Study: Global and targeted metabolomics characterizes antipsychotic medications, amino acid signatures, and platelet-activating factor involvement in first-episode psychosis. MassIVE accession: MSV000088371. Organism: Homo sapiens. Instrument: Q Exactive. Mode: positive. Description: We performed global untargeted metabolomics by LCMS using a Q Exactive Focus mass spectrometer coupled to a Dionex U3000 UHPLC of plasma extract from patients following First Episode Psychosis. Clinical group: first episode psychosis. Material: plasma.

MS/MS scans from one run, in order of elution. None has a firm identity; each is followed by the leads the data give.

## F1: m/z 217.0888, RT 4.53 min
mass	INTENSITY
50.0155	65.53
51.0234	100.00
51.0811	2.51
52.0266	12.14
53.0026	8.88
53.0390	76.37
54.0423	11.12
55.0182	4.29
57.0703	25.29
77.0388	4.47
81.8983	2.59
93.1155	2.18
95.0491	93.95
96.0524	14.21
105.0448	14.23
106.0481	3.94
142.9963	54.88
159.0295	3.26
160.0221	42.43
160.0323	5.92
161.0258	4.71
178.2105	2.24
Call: Small ions: 95.0491 C6H7O+, 57.0703 C4H9+, 53.0390 C4H5+, 51.0234 C4H3+. Candidate ion formulas, none certain: C10H17O3S+ (55% of fragment height).

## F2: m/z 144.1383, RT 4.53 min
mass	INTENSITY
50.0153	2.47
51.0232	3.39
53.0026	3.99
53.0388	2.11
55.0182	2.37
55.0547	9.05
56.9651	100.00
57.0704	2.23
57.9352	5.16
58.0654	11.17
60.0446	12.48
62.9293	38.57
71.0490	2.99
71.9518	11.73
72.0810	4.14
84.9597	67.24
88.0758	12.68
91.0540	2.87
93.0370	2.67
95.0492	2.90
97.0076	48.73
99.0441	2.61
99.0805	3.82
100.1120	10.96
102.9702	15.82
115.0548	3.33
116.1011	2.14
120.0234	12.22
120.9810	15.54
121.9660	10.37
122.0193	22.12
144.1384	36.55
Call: The ion is C8H18NO+. This scan alone may not settle the call. Much of the strong signal is not assigned to this ion.

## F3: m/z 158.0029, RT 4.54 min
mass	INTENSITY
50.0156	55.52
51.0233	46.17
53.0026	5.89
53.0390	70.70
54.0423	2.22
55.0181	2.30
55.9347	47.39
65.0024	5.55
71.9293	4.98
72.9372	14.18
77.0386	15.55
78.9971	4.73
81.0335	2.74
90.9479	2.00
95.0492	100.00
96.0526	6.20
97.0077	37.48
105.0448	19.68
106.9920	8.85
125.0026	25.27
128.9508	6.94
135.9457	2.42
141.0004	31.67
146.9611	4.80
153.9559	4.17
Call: No annotation.

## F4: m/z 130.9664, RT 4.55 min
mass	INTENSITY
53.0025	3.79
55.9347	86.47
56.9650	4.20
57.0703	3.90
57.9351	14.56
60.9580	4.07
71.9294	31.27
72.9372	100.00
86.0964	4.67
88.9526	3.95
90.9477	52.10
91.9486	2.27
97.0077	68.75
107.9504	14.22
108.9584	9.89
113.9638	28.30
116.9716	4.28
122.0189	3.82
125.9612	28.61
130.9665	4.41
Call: Likely inorganic or metal-containing ion. Confidence 0.80.

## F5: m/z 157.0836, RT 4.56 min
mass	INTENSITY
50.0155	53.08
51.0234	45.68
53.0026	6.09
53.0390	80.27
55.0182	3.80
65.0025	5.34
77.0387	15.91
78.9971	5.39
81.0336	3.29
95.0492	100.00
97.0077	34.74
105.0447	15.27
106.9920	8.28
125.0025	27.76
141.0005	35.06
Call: Best ion formula, uncertain: C6H14NaO3+. The call may need more than this one scan.

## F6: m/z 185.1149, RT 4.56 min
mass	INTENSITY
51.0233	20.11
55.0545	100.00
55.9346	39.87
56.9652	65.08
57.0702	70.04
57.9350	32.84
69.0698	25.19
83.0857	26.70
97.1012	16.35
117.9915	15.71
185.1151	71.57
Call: Small ions: 57.0702 C4H9+.

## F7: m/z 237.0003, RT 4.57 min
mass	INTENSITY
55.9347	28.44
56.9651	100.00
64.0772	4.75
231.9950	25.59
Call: Likely inorganic or metal-containing ion. Confidence 0.80.

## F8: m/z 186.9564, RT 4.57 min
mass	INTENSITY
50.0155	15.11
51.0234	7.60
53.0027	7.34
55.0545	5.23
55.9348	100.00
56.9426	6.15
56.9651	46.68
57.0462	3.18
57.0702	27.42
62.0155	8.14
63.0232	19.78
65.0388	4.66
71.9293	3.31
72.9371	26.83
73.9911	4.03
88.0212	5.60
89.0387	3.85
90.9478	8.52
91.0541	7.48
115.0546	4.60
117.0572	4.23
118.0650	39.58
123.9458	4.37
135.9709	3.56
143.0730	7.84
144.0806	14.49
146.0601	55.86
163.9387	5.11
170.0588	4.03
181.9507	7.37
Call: Likely inorganic or metal-containing ion. This scan alone may not settle the call. Confidence 0.78.

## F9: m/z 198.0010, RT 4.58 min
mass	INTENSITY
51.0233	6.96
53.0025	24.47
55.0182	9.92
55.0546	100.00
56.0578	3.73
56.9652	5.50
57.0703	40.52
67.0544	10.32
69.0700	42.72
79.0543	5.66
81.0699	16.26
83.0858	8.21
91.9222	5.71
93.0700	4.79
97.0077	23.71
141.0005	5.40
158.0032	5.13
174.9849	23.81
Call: Unassigned.

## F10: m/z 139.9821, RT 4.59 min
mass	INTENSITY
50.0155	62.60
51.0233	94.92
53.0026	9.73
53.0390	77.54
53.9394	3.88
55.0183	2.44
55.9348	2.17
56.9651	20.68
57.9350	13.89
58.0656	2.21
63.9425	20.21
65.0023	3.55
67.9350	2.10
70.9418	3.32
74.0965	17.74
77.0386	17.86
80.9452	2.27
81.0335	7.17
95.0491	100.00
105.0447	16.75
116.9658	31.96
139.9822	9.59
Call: Unassigned.

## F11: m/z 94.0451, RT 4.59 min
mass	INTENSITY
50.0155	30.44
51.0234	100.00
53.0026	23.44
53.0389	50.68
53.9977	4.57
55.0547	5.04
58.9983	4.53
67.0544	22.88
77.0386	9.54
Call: Unknown.

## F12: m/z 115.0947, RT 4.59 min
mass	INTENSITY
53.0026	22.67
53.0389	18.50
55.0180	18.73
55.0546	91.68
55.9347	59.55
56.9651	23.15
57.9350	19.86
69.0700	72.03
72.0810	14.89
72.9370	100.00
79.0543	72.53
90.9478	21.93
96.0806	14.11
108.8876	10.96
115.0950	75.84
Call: The ion is C6H12NO+. What was isolated is the M+1 isotope of that ion. Confidence 0.98.

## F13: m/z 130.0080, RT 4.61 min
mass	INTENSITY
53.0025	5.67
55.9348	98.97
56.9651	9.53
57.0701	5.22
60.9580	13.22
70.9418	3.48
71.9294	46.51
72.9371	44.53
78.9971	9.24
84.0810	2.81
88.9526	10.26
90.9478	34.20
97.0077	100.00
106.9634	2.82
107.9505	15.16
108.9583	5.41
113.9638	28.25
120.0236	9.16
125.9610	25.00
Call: Likely inorganic or metal-containing ion. Confidence 0.80.

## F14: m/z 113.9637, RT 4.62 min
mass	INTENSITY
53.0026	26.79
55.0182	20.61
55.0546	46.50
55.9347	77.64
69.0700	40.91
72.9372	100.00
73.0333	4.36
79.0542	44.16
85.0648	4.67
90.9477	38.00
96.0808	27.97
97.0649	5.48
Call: Likely iron adduct ion: FeC2H4NO+. Confidence 0.93.

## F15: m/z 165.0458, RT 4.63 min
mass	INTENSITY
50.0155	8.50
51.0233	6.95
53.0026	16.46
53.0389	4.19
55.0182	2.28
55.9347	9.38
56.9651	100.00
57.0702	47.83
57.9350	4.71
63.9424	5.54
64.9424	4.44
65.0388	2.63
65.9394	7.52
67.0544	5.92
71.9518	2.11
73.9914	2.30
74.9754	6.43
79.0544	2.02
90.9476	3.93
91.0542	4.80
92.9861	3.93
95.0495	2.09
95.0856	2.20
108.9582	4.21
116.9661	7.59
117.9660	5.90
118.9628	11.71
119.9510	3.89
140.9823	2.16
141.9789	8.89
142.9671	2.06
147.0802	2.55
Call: Small ions: 51.0233 C4H3+.

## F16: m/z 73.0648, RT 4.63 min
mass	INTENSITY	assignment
51.3269	14.32
51.9260	13.21
55.0546	100.00	C4H7+ (H2O lost)
57.6612	14.43
Call: The ion is C4H9O+. Confidence 1.00.
Candidates for C4H8O [M+H]+, with the chance of each: 2-methylpropanal, CC(C)C=O: 0.14; Butanone, CCC(C)=O: 0.08; Butanal, CCCC=O: 0.04; something else: 0.74
